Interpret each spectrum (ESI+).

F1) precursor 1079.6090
	228.1361 | 72 "C10H18N3O3+"
	308.1985 | 147
	409.2452 | 99
	537.3033 | 76
	638.3510 | 190
	639.3541 | 60
	852.4800 | 350
	853.4834 | 150
	865.4758 | 59
	1079.6077 | 999 "precursor"
Call: [M+H]+ of C49H82N12O15; a weak lead is CCC(C)C(NC(=O)C(N)CC(N)=O)C(=O)N1CCCC1C(=O)N1CCCC1C(=O)NC(CC(C)C)C(=O)NC(C(=O)NC(CCC(N)=O)C(=O)NC(C(=O)N1CCCC1C(=O)NC(C(=O)O)C(C)C)C(C)O)C(C)O or something close to it. Class: Polypeptides. Confidence 0.51. tR 5.4 min.
Chance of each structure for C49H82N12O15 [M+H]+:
- CCC(C)C(NC(=O)C(N)CC(N)=O)C(=O)N1CCCC1C(=O)N1CCCC1C(=O)NC(CC(C)C)C(=O)NC(C(=O)NC(CCC(N)=O)C(=O)NC(C(=O)N1CCCC1C(=O)NC(C(=O)O)C(C)C)C(C)O)C(C)O, p=0.23
- none of these, p=0.77

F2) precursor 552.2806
	70.0645 | 149 "C4H8N+"
	110.0719 | 109 "C5H8N3+"
	229.1566 | 88
	296.1388 | 128
	342.1454 | 247
	437.7348 | 89
	439.1964 | 622
	440.1990 | 121
	550.2869 | 85
	552.2794 | 999 "precursor"
Call: Likely formula C27H39N5O6 ([M+Na]+, ion C27H39N5NaO6+). Confidence 0.90. tR 5.6 min.
Chance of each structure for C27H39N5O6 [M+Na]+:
- CC(C)CC(NC(=O)C1CCCN1C(=O)C(Cc1ccccc1)NC(=O)C1CCCN1C(=O)CN)C(=O)O, p=0.06
- CCC(C)C(NC(=O)C1CCCN1C(=O)C(Cc1ccccc1)NC(=O)C1CCCN1C(=O)CN)C(=O)O, p=0.06
- CCC(C)C(NC(=O)C1CCCN1C(=O)C(Cc1ccccc1)NC(=O)CNC(=O)C1CCCN1)C(=O)O (in silico), p=0.05
- none of these, p=0.83

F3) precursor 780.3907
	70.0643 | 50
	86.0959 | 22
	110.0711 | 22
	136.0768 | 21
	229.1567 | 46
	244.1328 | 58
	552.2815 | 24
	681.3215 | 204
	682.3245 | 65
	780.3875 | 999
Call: By mass alone: 86.0959 C5H12N+, 70.0643 C4H8N+. tR 5.7 min.

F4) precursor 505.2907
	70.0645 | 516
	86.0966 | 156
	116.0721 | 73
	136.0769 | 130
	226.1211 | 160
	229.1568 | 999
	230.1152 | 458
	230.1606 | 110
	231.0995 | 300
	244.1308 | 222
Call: By mass alone: 116.0721 C5H10NO2+, 86.0966 C5H12N+, 70.0645 C4H8N+. tR 5.7 min.

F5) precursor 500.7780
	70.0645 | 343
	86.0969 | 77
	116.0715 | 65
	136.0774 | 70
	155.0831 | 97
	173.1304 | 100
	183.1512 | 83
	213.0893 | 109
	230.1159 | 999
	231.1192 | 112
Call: By mass alone: 136.0774 C8H10NO+, 116.0715 C5H10NO2+, 86.0969 C5H12N+, 70.0645 C4H8N+. tR 5.8 min.

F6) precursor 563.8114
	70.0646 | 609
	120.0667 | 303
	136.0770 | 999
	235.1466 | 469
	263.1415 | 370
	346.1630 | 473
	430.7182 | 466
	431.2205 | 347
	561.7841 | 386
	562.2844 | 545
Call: By mass alone: 70.0646 C4H8N+. tR 6.0 min.

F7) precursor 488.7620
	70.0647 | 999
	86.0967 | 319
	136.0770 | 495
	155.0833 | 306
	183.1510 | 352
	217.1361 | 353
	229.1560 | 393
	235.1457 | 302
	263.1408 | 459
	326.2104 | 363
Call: By mass alone: 86.0967 C5H12N+, 70.0647 C4H8N+. tR 6.0 min.

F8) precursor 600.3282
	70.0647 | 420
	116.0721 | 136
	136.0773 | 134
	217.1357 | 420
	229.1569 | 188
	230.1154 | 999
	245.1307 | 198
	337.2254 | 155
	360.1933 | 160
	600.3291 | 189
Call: By mass alone: 116.0721 C5H10NO2+, 70.0647 C4H8N+. tR 6.3 min.

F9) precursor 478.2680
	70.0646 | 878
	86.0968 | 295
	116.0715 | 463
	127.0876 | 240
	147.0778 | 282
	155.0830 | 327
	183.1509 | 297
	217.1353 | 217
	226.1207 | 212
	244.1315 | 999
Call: By mass alone: 116.0715 C5H10NO2+, 86.0968 C5H12N+, 70.0646 C4H8N+. tR 6.4 min.

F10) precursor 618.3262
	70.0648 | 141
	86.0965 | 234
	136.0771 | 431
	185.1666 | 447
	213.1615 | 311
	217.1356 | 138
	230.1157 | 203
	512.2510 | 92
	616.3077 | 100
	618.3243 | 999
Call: By mass alone: 86.0965 C5H12N+, 70.0648 C4H8N+. tR 6.6 min.

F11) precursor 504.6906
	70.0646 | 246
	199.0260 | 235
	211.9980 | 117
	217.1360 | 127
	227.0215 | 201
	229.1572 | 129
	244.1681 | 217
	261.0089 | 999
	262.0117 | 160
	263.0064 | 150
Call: By mass alone: 70.0646 C4H8N+. tR 6.8 min.

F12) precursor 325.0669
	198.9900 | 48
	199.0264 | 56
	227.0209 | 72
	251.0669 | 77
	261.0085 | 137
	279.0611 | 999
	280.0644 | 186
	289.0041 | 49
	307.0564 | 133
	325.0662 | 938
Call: Precursor loses H2O to 307.0564, CH2O2 to 279.0611. tR 7.5 min.

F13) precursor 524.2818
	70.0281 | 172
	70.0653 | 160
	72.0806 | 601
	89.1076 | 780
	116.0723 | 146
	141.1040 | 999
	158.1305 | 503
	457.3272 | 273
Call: By mass alone: 141.1040 C7H13N2O+, 116.0723 C5H10NO2+, 89.1076 C4H13N2+, 72.0806 C4H10N+, 70.0653 C4H8N+, 70.0281 C3H4NO+. tR 8.7 min.

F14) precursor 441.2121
	213.0741 | 140 "C8H14NaO5+"
	251.1261 | 42 "C12H20NaO4+ (loss of C8H14O5)"
	441.2101 | 999 "precursor"
Call: Likely formula C20H34O9 ([M+Na]+, ion C20H34NaO9+). Confidence 0.97. tR 9.5 min.

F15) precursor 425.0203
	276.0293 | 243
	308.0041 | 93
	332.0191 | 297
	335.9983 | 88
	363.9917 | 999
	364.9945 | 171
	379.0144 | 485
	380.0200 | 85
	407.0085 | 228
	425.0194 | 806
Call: Precursor loses H2O to 407.0085, CH2O2 to 379.0144. tR 9.8 min.

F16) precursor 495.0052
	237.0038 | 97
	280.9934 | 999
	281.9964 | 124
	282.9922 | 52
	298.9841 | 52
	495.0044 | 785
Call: Candidate ion formulas, none certain: C17H12NaO16+ 0.09. tR 9.8 min.

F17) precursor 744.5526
	81.0695 | 113 "C6H9+"
	83.0852 | 111 "C6H11+"
	95.0857 | 206 "C7H11+"
	97.1015 | 108 "C7H13+"
	109.1021 | 129 "C8H13+"
	121.1018 | 105 "C9H13+"
	294.2814 | 107 "C19H36NO+"
	603.5355 | 999 "C39H71O4+ (loss of C2H8NO4P)"
	604.5387 | 368
	744.5536 | 444 "precursor"
Call: Probably PE 36:2, C41H78NO8P, as [M+H]+. Confidence 0.75. tR 15.6 min.

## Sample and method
Sample origin: Burkholderia
Acquired on: impact
Run details: medium: LB; extract: solid-phase extraction; strain: Burkholderia cenocepacia J2315; time: 24 h
Project: Burkholderia trimethoprim LB
MassIVE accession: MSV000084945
